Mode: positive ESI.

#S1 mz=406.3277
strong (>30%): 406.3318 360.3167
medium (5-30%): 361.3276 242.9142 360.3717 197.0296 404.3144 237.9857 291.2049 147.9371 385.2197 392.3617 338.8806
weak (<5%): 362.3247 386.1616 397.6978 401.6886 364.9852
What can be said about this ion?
Best ion formula, uncertain: C23H45NNaO3+. Another ion of the same compound would help confirm this. RT 9.0 min.

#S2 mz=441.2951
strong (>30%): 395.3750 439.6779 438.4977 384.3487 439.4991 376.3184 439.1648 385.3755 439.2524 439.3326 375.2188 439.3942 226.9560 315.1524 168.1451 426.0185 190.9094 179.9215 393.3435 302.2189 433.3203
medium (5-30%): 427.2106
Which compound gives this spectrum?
Best ion formula, uncertain: C26H42NaO4+. Another ion of the same compound would help confirm this. Much of the strong signal is not assigned to this ion. RT 9.0 min.

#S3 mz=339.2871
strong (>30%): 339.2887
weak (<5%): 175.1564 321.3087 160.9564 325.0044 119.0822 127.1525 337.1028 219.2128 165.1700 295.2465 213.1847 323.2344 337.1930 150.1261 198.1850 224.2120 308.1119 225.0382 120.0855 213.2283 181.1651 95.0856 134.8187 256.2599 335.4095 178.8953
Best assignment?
Composition C19H40NaO3+; not identified further. Another ion of the same compound would help confirm this. RT 7.9 min.

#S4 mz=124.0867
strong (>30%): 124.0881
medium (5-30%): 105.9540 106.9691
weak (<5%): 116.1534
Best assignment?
Best ion formula, uncertain: C6H10N3+. RT 9.1 min.

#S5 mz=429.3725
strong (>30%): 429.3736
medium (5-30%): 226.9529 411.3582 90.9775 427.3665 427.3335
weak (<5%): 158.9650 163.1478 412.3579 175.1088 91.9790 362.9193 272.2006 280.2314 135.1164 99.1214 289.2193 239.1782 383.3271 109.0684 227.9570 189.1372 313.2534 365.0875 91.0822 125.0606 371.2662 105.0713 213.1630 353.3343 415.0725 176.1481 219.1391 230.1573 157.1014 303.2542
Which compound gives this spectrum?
Best ion formula, uncertain: C29H49O2+. RT 9.0 min.

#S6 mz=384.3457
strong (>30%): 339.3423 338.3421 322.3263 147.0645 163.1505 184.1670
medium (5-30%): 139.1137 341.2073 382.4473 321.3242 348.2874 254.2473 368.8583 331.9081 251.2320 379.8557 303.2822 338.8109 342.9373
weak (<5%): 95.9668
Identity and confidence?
Best ion formula, uncertain: C23H46NO3+. A better scan would help confirm this. Much of the strong signal is not assigned to this ion. RT 9.5 min.

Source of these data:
Species: Homo sapiens
Acquired on: maXis
Method: maXis Impact, ESI positive
Time: 4 months after first collection (Time2)
Extract: ethanol-water (1:1)
Material: hand skin swab
Dataset: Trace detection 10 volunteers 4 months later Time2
